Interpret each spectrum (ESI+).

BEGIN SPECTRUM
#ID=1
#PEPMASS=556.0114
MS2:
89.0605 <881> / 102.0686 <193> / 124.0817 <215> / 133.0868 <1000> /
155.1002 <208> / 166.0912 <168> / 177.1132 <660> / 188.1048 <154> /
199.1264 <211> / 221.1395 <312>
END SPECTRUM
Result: By mass alone: 89.0605 C4H9O2+. Commonly read as 89.0605 (polyethylene glycol unit), though other structures fit. Formula: undetermined. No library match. It comes off at 231 s.

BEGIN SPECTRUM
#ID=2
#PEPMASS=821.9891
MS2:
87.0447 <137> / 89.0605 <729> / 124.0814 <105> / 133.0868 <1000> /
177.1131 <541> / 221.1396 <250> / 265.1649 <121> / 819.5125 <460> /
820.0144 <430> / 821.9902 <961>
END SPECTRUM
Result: By mass alone: 89.0605 C4H9O2+, 87.0447 C4H7O2+. Commonly read as 89.0605 (polyethylene glycol unit), though other structures fit. Formula: undetermined. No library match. It comes off at 230 s.

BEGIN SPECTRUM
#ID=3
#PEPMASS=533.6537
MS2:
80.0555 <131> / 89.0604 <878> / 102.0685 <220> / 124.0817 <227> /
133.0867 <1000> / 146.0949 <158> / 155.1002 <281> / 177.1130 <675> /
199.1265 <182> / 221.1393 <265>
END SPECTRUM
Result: By mass alone: 89.0604 C4H9O2+. Commonly read as 89.0604 (polyethylene glycol unit), though other structures fit. Formula: undetermined. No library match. It comes off at 228 s.

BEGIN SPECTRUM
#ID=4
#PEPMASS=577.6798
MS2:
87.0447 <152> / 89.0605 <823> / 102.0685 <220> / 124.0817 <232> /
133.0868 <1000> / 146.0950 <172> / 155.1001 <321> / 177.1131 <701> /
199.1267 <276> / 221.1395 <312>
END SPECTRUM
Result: By mass alone: 89.0605 C4H9O2+, 87.0447 C4H7O2+. Commonly read as 89.0605 (polyethylene glycol unit), though other structures fit. Formula: undetermined. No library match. It comes off at 233 s.

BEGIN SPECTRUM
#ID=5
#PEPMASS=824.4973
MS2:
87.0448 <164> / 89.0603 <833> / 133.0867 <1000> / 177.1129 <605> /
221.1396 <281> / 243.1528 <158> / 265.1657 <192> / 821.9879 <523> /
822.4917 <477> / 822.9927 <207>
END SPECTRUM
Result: By mass alone: 89.0603 C4H9O2+, 87.0448 C4H7O2+. Commonly read as 89.0603 (polyethylene glycol unit), though other structures fit. Formula: undetermined. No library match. It comes off at 231 s.

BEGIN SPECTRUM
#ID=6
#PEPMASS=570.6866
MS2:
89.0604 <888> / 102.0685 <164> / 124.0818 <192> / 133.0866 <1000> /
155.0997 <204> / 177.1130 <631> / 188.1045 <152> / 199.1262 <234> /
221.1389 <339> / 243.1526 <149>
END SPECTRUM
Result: By mass alone: 89.0604 C4H9O2+. Commonly read as 89.0604 (polyethylene glycol unit), though other structures fit. Formula: undetermined. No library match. It comes off at 232 s.

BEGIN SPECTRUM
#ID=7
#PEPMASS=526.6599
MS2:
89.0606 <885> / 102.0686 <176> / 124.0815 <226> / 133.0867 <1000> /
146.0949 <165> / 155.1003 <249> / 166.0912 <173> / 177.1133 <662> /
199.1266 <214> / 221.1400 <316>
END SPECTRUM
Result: By mass alone: 89.0606 C4H9O2+. Commonly read as 89.0606 (polyethylene glycol unit), though other structures fit. Formula: undetermined. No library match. It comes off at 228 s.

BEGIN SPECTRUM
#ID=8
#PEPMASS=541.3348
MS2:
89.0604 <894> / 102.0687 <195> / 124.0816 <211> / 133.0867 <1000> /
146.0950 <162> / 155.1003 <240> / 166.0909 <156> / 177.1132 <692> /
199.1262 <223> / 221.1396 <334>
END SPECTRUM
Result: By mass alone: 89.0604 C4H9O2+. Commonly read as 89.0604 (polyethylene glycol unit), though other structures fit. Formula: undetermined. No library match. It comes off at 229 s.

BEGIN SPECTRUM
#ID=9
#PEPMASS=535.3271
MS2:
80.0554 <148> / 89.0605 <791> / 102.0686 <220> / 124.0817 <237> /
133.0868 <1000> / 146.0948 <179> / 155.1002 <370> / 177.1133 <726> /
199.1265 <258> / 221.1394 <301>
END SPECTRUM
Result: Best ion formula, uncertain: C30H47O8+. A better scan would help confirm this. Estimated probability 0.79. It comes off at 229 s.

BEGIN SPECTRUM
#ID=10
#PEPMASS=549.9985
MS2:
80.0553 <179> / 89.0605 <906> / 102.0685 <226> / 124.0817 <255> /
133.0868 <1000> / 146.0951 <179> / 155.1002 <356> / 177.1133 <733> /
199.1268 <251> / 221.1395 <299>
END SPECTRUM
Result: By mass alone: 89.0605 C4H9O2+. Commonly read as 89.0605 (polyethylene glycol unit), though other structures fit. Formula: undetermined. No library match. It comes off at 230 s.

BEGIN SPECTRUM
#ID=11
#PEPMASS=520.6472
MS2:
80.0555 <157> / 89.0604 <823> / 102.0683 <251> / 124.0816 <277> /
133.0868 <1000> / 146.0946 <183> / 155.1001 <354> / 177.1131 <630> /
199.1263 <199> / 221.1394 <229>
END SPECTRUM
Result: By mass alone: 89.0604 C4H9O2+. Commonly read as 89.0604 (polyethylene glycol unit), though other structures fit. Formula: undetermined. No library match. It comes off at 228 s.

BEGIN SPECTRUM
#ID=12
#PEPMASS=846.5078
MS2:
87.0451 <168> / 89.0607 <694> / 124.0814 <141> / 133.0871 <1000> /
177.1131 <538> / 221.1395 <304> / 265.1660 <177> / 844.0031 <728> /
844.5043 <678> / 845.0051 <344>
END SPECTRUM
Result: By mass alone: 89.0607 C4H9O2+, 87.0451 C4H7O2+. Commonly read as 89.0607 (polyethylene glycol unit), though other structures fit. Formula: undetermined. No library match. It comes off at 232 s.

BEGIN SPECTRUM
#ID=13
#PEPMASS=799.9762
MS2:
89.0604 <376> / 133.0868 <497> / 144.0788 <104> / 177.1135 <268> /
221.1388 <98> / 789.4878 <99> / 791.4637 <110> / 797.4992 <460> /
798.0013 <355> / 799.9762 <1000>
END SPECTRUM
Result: By mass alone: 89.0604 C4H9O2+. Commonly read as 89.0604 (polyethylene glycol unit), though other structures fit. Formula: undetermined. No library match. It comes off at 228 s.

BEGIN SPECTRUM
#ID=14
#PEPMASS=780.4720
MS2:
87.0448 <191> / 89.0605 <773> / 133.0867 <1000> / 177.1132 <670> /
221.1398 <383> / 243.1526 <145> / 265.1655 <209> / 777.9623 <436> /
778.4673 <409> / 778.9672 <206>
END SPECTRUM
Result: By mass alone: 89.0605 C4H9O2+, 87.0448 C4H7O2+. Commonly read as 89.0605 (polyethylene glycol unit), though other structures fit. Formula: undetermined. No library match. It comes off at 228 s.

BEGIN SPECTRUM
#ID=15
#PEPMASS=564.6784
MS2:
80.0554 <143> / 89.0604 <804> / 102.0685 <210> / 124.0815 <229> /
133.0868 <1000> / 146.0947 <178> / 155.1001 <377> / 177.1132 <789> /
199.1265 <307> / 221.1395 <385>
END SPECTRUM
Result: By mass alone: 89.0604 C4H9O2+. Commonly read as 89.0604 (polyethylene glycol unit), though other structures fit. Formula: undetermined. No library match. It comes off at 231 s.

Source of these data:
Organism: Homo sapiens
Mass spectrometer: maXis
Study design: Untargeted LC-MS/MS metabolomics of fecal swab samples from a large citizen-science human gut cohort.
Material: feces
Clinical group: unhealthy (not otherwise specified)
Extract: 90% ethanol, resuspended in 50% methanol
Title: AmericanGut3K dataset
MassIVE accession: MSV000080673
